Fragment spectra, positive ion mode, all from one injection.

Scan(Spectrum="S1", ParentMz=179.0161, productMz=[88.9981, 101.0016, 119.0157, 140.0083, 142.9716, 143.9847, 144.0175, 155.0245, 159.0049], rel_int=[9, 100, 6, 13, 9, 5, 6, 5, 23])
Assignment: Best ion formula, uncertain: C4H12NaO2S2+. This scan alone may not settle the call. Elutes at 0.6 min.
Peak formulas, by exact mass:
  101.0016: C2H6NaOS+ loss of C2H6OS

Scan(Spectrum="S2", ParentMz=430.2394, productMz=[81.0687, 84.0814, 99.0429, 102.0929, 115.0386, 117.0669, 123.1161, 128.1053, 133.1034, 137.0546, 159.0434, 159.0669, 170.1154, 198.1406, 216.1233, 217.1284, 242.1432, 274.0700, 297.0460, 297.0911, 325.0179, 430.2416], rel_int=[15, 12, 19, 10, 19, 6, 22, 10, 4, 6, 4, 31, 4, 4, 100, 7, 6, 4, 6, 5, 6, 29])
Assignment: [M+H]+ of C21H35NO8, probably COC(=O)CCC(=O)OCCN1C(C)(C)CC(OC(=O)CCC(=O)OC)CC1(C)C. Elutes at 2.2 min.
Peak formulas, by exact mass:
  430.2416: C21H36NO8+ precursor
  216.1233: C10H18NO4+
  159.0669: C7H11O4+
  159.0434: C10H7O2+
  128.1053: C7H14NO+
  123.1161: C9H15+
  115.0386: C5H7O3+
  102.0929: C5H12NO+
  99.0429: C5H7O2+
  84.0814: C5H10N+ tetrahydropyridinium (piperidine type)
  81.0687: C6H9+
Candidates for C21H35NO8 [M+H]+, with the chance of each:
  COC(=O)CCC(=O)OCCN1C(C)(C)CC(OC(=O)CCC(=O)OC)CC1(C)C: 75%
  none of these: 25%

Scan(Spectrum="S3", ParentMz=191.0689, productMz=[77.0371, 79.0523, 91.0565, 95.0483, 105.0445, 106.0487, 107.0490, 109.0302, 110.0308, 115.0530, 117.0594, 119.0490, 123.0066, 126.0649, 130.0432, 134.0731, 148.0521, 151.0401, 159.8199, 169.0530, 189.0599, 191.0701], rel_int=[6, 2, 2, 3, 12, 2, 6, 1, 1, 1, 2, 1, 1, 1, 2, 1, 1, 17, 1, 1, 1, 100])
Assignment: Ion C11H11O3+, likely [M+H]+ of C11H10O3; structure open. Elutes at 2.5 min.
Peak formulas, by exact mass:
  191.0701: C11H11O3+ precursor
  151.0401: C8H7O3+ loss of C3H4
  119.0490: C8H7O+ loss of C3H4O2
  115.0530: C9H7+ loss of C2H4O3
  109.0302: C6H5O2+ loss of C5H6O
  107.0490: C7H7O+ loss of C4H4O2
  95.0483: C6H7O+ loss of C5H4O2
  77.0371: C6H5+ loss of C5H6O3
Candidates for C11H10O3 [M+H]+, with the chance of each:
  7-Hydroxy-3,5-dimethyl-1H-isochromen-1-one, Cc1cc2c(C)cc(O)cc2c(=O)o1: 42%
  Cc1cc2cc(O)c(C)cc2c(=O)o1 (in silico): 4%
  none of these: 54%

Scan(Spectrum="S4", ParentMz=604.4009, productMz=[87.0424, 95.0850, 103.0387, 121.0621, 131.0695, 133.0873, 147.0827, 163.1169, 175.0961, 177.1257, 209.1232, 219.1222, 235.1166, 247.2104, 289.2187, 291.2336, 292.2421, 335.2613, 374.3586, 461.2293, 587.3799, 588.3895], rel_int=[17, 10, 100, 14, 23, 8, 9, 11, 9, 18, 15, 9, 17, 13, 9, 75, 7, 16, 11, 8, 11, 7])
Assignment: Best ion formula, uncertain: C31H58NO10+. This scan alone may not settle the call. Elutes at 4.1 min.
Peak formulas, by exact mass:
  587.3799: C31H55O10+ loss of NH3
  374.3586: C22H48NO3+
  335.2613: C21H35O3+
  291.2336: C19H31O2+
  289.2187: C19H29O2+
  235.1166: C10H19O6+
  219.1222: C10H19O5+
  177.1257: C12H17O+
  175.0961: C8H15O4+
  133.0873: C6H13O3+
  131.0695: C6H11O3+
  103.0387: C4H7O3+
  95.0850: C7H11+
  87.0424: C4H7O2+

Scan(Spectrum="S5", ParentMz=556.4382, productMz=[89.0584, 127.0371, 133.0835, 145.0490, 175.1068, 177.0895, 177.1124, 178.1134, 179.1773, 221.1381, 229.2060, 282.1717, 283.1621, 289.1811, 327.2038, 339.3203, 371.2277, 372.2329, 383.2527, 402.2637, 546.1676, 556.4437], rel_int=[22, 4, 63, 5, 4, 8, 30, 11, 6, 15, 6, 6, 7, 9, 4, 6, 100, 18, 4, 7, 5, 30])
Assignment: Likely Octaethylene glycol monododecyl ether, CCCCCCCCCCCCOCCOCCOCCOCCOCCOCCOCCOCCO or a close isomer (C28H58O9, [M+NH4]+). Class: Organooxygen compounds. Elutes at 4.2 min.
Peak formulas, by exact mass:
  556.4437: C28H62NO9+ precursor
  371.2277: C16H35O9+ loss of C12H27N
  327.2038: C14H31O8+
  289.1811: C18H25O3+
  282.1717: C15H24NO4+
  221.1381: C10H21O5+
  177.1124: C8H17O4+
  177.0895: C11H13O2+
  145.0490: C6H9O4+
  127.0371: C6H7O3+
  89.0584: C4H9O2+
Candidates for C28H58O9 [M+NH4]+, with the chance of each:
  Octaethylene glycol monododecyl ether, CCCCCCCCCCCCOCCOCCOCCOCCOCCOCCOCCOCCO: 70%
  none of these: 30%

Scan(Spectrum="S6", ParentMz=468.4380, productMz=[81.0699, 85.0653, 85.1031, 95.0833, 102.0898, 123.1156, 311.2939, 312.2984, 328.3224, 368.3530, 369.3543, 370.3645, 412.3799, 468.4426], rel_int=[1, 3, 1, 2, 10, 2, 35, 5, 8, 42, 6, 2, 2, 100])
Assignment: Tentatively CCCCCCCCCCCCCCCCCC(=O)OCCN1C(C)(C)CC(O)CC1(C)C or a related isomer (C29H57NO3, [M+H]+). Elutes at 4.4 min.
Peak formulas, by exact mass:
  468.4426: C29H58NO3+ precursor
  412.3799: C25H50NO3+ loss of C4H8
  368.3530: C23H46NO2+ loss of C6H12O
  328.3224: C20H42NO2+ loss of C9H16O
  311.2939: C20H39O2+ loss of C9H19NO
  123.1156: C9H15+
  102.0898: C5H12NO+
  85.0653: C5H9O+
Candidates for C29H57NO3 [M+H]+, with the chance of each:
  CCCCCCCCCCCCCCCCCC(=O)OCCN1C(C)(C)CC(O)CC1(C)C: 69%
  none of these: 31%

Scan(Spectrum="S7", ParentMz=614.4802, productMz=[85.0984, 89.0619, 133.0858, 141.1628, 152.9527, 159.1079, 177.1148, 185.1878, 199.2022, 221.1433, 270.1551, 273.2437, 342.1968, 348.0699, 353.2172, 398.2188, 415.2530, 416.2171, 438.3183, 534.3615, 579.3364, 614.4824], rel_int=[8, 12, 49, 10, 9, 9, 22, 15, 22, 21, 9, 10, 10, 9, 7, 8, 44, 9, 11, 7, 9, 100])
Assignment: Best ion formula, uncertain: C38H64NO5+. Elutes at 4.4 min.

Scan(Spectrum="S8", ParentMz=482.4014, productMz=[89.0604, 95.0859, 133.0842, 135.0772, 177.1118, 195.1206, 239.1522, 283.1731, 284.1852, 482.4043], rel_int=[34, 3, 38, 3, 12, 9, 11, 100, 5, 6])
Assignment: Ion C25H56NO7+, likely [M+NH4]+ of C25H52O7; structure open. Elutes at 4.4 min.
Peak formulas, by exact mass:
  482.4043: C25H56NO7+ precursor
  283.1731: C12H27O7+ loss of C13H29N
  195.1206: C8H19O5+
Candidates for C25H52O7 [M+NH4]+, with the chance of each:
  CCCCCCCCCCCCCOCCOCCOCCOCCOCCOCCO: 24%
  CCCCCCCCCCCC(C)OCCOCCOCCOCCOCCOCCO (in silico): 8%
  none of these: 68%

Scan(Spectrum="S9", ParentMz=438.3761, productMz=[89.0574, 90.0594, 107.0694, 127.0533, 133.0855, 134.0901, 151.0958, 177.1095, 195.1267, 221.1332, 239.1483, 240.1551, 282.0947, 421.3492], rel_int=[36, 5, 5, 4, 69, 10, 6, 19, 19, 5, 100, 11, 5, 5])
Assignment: Ion C23H52NO6+, likely [M+NH4]+ of C23H48O6; structure open. Class: Organooxygen compounds. Elutes at 4.4 min.
Peak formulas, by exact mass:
  421.3492: C23H49O6+ loss of NH3
  239.1483: C10H23O6+ loss of C13H29N
  151.0958: C6H15O4+
  107.0694: C4H11O3+
Candidates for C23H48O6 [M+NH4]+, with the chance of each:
  2-[2-[2-[2-(2-tridecoxyethoxy)ethoxy]ethoxy]ethoxy]ethanol, CCCCCCCCCCCCCOCCOCCOCCOCCOCCO: 13%
  CCCCCCCCCCCC(C)OCCOCCOCCOCCOCCO (in silico): 8%
  CCCCCCCC(CCCCC)OCCOCCOCCOCCOCCO: 3%
  none of these: 76%

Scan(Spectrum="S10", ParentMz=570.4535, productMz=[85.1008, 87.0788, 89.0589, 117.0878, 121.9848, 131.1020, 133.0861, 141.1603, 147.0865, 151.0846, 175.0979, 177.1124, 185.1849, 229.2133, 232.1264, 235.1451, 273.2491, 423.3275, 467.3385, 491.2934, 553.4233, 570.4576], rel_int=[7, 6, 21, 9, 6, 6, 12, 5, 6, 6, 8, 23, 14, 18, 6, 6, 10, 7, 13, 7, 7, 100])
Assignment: Best ion formula, uncertain: C29H64NO9+. This scan alone may not settle the call. Elutes at 4.5 min.

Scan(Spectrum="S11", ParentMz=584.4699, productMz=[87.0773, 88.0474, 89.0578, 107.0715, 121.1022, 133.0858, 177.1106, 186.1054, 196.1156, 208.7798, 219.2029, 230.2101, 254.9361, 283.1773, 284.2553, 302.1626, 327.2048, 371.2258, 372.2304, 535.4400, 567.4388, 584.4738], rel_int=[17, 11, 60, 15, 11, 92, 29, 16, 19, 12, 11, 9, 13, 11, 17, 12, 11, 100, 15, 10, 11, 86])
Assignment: Likely CCCCCCCCCCCCCCOCCOCCOCCOCCOCCOCCOCCOCCO or a close isomer (C30H62O9, [M+NH4]+). Elutes at 4.6 min.
Peak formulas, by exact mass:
  584.4738: C30H66NO9+ precursor
  371.2258: C16H35O9+
  327.2048: C14H31O8+
  284.2553: C17H34NO2+
  283.1773: C12H27O7+
  230.2101: C13H28NO2+
  177.1106: C8H17O4+
  133.0858: C6H13O3+
  121.1022: C9H13+
  107.0715: C4H11O3+
Candidates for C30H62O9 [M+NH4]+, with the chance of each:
  CCCCCCCCCCCCCCOCCOCCOCCOCCOCCOCCOCCOCCO: 70%
  none of these: 30%

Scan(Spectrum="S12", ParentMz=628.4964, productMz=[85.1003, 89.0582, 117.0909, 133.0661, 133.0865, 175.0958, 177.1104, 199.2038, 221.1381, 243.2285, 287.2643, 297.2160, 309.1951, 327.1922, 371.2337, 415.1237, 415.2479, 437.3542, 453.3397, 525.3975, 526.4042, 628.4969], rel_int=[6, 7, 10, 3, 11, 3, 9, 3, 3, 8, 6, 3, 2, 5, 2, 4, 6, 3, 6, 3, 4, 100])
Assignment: Best ion formula, uncertain: C32H70NO10+. Elutes at 4.6 min.
Peak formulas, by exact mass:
  628.4969: C32H70NO10+ precursor
  526.4042: C30H56NO6+ loss of C2H14O4
  525.3975: C27H57O9+ loss of C5H13NO
  453.3397: C23H49O8+ loss of C9H21NO2
  221.1381: C10H21O5+
  199.2038: C13H27O+
  177.1104: C8H17O4+
  175.0958: C8H15O4+
  133.0865: C6H13O3+
  133.0661: C9H9O+
  117.0909: C6H13O2+
  89.0582: C4H9O2+
  85.1003: C6H13+

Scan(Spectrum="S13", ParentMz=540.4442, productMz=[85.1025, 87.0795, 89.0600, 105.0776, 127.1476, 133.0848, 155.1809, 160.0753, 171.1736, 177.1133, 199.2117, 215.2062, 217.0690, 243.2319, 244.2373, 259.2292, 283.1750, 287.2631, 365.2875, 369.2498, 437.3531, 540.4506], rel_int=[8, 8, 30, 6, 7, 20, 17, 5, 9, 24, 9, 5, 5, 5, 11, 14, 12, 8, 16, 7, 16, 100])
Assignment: Best ion formula, uncertain: C28H62NO8+. Elutes at 4.7 min.
Peak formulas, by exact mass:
  540.4506: C28H62NO8+ precursor
  369.2498: C17H37O8+ loss of C11H25N
  365.2875: C19H41O6+ loss of C9H21NO2
  283.1750: C12H27O7+
  243.2319: C15H31O2+
  171.1736: C11H23O+
  160.0753: C10H10NO+
  155.1809: C11H23+
  127.1476: C9H19+
  87.0795: C5H11O+
  85.1025: C6H13+

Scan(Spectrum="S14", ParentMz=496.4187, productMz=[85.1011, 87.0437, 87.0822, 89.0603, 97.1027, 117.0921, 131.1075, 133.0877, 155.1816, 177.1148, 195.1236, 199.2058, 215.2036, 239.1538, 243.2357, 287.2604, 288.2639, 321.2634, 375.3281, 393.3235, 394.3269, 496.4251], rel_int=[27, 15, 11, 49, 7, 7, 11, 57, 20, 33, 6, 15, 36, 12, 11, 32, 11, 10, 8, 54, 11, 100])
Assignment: Best ion formula, uncertain: C26H58NO7+. Elutes at 4.7 min.
Peak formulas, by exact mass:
  496.4251: C26H58NO7+ precursor
  393.3235: C21H45O6+ loss of C5H13NO
  321.2634: C17H37O5+ loss of C9H21NO2
  199.2058: C13H27O+
  195.1236: C8H19O5+
  131.1075: C7H15O2+
  117.0921: C6H13O2+
  97.1027: C7H13+
  87.0822: C5H11O+
  87.0437: C4H7O2+
  85.1011: C6H13+

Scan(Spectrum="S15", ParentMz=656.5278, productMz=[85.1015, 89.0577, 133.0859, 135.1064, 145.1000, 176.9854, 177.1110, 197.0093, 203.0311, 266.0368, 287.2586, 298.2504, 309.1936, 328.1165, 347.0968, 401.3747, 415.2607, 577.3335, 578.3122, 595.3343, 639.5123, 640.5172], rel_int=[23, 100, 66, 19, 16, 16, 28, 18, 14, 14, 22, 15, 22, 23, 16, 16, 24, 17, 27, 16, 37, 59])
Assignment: Best ion formula, uncertain: C41H70NO5+. This scan alone may not settle the call. Elutes at 5.0 min.

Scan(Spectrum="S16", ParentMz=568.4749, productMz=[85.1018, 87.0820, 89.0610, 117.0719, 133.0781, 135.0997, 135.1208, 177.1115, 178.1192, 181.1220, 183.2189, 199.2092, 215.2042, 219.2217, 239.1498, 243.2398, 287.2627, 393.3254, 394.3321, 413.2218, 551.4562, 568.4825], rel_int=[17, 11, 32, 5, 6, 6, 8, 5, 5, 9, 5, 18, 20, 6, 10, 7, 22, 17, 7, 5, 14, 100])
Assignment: Best ion formula, uncertain: C30H66NO8+. This scan alone may not settle the call. Elutes at 5.0 min.
Peak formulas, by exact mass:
  568.4825: C30H66NO8+ precursor
  551.4562: C30H63O8+ loss of NH3
  393.3254: C21H45O6+ loss of C9H21NO2
  239.1498: C10H23O6+
  181.1220: C11H17O2+
  135.0997: C6H15O3+
  87.0820: C5H11O+
  85.1018: C6H13+

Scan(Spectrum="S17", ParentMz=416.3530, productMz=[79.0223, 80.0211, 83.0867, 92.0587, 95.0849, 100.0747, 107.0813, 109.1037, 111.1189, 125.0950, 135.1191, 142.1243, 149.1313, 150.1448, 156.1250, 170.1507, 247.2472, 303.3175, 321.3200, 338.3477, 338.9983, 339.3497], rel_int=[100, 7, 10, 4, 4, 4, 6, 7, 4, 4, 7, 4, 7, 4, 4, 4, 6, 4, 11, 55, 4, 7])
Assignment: Best ion formula, uncertain: C27H46NO2+. This scan alone may not settle the call. Much of the strong signal is not assigned to this ion. Elutes at 5.3 min.

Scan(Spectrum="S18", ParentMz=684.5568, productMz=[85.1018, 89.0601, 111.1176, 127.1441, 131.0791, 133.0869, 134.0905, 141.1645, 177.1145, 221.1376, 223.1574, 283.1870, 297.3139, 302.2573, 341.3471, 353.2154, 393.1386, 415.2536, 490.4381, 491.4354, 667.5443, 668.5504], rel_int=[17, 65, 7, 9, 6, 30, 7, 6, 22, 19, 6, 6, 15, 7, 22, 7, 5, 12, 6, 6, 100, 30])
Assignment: Best ion formula, uncertain: C36H78NO10+. Class: Organooxygen compounds. Elutes at 5.3 min.
Peak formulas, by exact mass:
  491.4354: C28H59O6+ loss of C8H19NO4
  415.2536: C18H39O10+
  297.3139: C20H41O+
  283.1870: C16H27O4+
  141.1645: C10H21+
  111.1176: C8H15+
  85.1018: C6H13+

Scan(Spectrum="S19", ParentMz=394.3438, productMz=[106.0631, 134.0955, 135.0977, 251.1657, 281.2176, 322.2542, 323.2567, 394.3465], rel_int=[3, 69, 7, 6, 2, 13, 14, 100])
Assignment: Tentatively DODPA, CC(C)(C)CC(C)(C)c1ccc(Nc2ccc(C(C)(C)CC(C)(C)C)cc2)cc1 (C28H43N, [M+H]+). Class: Benzene and substituted derivatives. Elutes at 5.7 min.
Peak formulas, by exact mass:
  394.3465: C28H44N+ precursor
  322.2542: C23H32N+ loss of C5H12
  134.0955: C9H12N+
Candidates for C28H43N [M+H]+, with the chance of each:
  DODPA, CC(C)(C)CC(C)(C)c1ccc(Nc2ccc(C(C)(C)CC(C)(C)C)cc2)cc1: 69%
  CCCCCC(C)(C)c1ccc(Nc2ccc(C(C)(C)CCCCC)cc2)cc1: 12%
  CCC(C)(C)C(C)(C)c1ccc(Nc2ccc(C(C)(C)C(C)(C)CC)cc2)cc1: 4%
  none of these: 15%

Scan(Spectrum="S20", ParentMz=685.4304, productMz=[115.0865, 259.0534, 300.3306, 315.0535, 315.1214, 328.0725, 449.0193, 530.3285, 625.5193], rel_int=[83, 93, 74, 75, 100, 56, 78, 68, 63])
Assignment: Best ion formula, uncertain: C42H63NaO4P+. This ion alone may not settle the call. Elutes at 7.0 min.

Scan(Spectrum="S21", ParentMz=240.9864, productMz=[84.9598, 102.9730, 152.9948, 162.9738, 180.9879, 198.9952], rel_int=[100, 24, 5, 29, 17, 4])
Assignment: Likely inorganic or metal-containing ion. Elutes at 7.9 min.

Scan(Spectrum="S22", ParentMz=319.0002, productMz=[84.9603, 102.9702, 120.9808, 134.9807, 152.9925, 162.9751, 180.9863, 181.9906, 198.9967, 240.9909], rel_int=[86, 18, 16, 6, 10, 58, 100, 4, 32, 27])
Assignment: Likely inorganic or metal-containing ion. Elutes at 8.0 min.

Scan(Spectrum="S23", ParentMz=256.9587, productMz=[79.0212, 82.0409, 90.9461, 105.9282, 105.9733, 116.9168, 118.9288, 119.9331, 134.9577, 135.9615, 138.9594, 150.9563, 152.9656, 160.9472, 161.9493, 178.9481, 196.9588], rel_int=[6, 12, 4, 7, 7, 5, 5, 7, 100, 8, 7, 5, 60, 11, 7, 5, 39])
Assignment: Likely inorganic or metal-containing ion. Elutes at 8.0 min.

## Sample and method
Instrument: Maxis II HD Bruker q-TOF
Preparation in this study: Pooled pure compounds per plate column, analysed by LC-ESI-MS/MS on a Maxis II HD Bruker q-TOF in positive mode with one LC method.
Sample: run type: standard; material: (3S,4R)-4-(hydroxymethyl)-3-[(1S)-1-hydroxy-5-methylhexyl]oxolan-2-one
Dataset: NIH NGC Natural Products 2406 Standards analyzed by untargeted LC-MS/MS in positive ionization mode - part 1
Keywords: Natural Products, NIH, Standards, Spectral libraries, Pure compounds
